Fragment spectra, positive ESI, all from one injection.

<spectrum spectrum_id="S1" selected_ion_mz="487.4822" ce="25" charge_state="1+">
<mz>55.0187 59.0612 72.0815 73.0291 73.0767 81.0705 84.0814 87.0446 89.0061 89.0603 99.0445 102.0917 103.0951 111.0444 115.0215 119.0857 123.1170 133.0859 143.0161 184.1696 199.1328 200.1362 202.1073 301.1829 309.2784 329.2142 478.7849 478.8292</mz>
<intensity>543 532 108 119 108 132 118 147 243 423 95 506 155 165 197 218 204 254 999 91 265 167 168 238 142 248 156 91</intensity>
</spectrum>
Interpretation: Low-mass fragments fit 111.0444 C6H7O2+, 102.0917 C5H12NO+, 99.0445 C5H7O2+, 89.0603 C4H9O2+, 87.0446 C4H7O2+, 84.0814 C5H10N+, 81.0705 C6H9+, 73.0767 C3H9N2+, 73.0291 C3H5O2+, 72.0815 C4H10N+, 59.0612 C2H7N2+. Often a marker: 89.0603 (polyethylene glycol unit); isomers are possible.

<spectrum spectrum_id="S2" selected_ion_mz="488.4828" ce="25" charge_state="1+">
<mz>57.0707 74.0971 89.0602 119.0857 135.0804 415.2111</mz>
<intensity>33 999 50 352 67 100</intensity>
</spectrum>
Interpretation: Low-mass fragments fit 89.0602 C4H9O2+, 74.0971 C4H12N+.

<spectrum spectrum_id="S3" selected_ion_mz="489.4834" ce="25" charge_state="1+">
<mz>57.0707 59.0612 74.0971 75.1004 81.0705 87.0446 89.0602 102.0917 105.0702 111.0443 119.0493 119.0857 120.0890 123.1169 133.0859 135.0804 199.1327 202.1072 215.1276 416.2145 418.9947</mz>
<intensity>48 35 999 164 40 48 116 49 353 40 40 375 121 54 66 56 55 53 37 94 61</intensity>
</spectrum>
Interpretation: Low-mass fragments fit 105.0702 C8H9+, 89.0602 C4H9O2+, 74.0971 C4H12N+.

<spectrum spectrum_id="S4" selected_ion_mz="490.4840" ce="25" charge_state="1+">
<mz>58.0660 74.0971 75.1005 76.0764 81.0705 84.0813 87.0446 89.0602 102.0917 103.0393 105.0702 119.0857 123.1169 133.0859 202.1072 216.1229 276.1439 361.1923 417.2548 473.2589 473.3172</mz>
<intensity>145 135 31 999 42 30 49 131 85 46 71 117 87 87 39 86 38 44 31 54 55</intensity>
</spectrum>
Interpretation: Low-mass fragments fit 105.0702 C8H9+, 102.0917 C5H12NO+, 89.0602 C4H9O2+, 76.0764 C3H10NO+, 74.0971 C4H12N+, 58.0660 C3H8N+.

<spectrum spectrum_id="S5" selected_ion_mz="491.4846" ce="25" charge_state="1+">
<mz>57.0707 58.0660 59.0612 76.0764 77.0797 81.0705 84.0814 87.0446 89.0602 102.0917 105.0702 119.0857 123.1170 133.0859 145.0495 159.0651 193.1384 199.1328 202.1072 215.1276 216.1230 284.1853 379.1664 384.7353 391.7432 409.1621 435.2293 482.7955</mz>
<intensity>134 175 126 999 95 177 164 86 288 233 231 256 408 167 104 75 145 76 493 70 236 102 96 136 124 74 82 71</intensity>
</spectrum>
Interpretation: Low-mass fragments fit 105.0702 C8H9+, 102.0917 C5H12NO+, 89.0602 C4H9O2+, 87.0446 C4H7O2+, 84.0814 C5H10N+, 81.0705 C6H9+, 76.0764 C3H10NO+, 59.0612 C2H7N2+, 58.0660 C3H8N+, 57.0707 C4H9+. Often a marker: 89.0602 (polyethylene glycol unit), 84.0814 (lysine or pipecolate immonium); isomers are possible.

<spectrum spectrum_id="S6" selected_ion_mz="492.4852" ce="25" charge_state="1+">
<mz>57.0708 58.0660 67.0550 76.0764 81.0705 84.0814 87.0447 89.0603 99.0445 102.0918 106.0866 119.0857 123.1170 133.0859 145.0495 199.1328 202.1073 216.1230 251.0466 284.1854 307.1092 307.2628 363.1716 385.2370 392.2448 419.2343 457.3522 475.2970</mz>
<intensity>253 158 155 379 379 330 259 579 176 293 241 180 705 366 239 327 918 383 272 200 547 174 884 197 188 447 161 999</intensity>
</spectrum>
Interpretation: Low-mass fragments fit 106.0866 C4H12NO2+, 102.0918 C5H12NO+, 99.0445 C5H7O2+, 89.0603 C4H9O2+, 87.0447 C4H7O2+, 84.0814 C5H10N+, 81.0705 C6H9+, 76.0764 C3H10NO+, 67.0550 C5H7+, 58.0660 C3H8N+. Often a marker: 89.0603 (polyethylene glycol unit), 84.0814 (lysine or pipecolate immonium); isomers are possible.

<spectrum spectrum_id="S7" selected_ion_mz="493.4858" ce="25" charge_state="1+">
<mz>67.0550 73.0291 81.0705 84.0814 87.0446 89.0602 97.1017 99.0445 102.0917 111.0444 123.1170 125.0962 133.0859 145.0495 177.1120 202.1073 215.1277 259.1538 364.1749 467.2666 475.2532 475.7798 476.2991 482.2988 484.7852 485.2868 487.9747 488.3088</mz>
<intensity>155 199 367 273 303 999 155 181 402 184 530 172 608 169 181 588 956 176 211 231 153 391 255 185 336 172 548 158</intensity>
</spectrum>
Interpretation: Low-mass fragments fit 111.0444 C6H7O2+, 102.0917 C5H12NO+, 99.0445 C5H7O2+, 97.1017 C7H13+, 89.0602 C4H9O2+, 87.0446 C4H7O2+, 84.0814 C5H10N+, 81.0705 C6H9+, 73.0291 C3H5O2+, 67.0550 C5H7+. Often a marker: 89.0602 (polyethylene glycol unit), 84.0814 (lysine or pipecolate immonium); isomers are possible.

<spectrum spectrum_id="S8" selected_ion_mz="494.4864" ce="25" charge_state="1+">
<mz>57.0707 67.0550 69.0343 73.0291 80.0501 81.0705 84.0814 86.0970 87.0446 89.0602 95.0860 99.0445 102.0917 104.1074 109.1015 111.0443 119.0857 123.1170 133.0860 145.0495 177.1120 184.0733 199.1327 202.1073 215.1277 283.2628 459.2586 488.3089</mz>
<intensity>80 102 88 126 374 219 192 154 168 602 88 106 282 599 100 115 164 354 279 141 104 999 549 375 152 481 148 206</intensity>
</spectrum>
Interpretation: Low-mass fragments fit 111.0443 C6H7O2+, 109.1015 C8H13+, 104.1074 C5H14NO+, 102.0917 C5H12NO+, 99.0445 C5H7O2+, 95.0860 C7H11+, 89.0602 C4H9O2+, 87.0446 C4H7O2+, 86.0970 C5H12N+, 84.0814 C5H10N+, 81.0705 C6H9+, 80.0501 C5H6N+, 73.0291 C3H5O2+, 69.0343 C4H5O+, 67.0550 C5H7+, 57.0707 C4H9+. Often a marker: 104.1074 (choline), 89.0602 (polyethylene glycol unit), 84.0814 (lysine or pipecolate immonium); isomers are possible.

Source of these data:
Species: Mus musculus
Mass spectrometer: Thermo Q Exactive Plus Orbitrap
Preparation in this study: Liver homogenized in water, extracted with CHCl3/MeOH with internal standards, phase separation with ammonium acetate; direct infusion ESI positive on Q Exactive Plus, LipidXplorer quantification.
Sample metadata: treatment: vehicle (PBS); time: 12 weeks; material: liver; chromatography: None (Direct infusion); condition: PBS
Study: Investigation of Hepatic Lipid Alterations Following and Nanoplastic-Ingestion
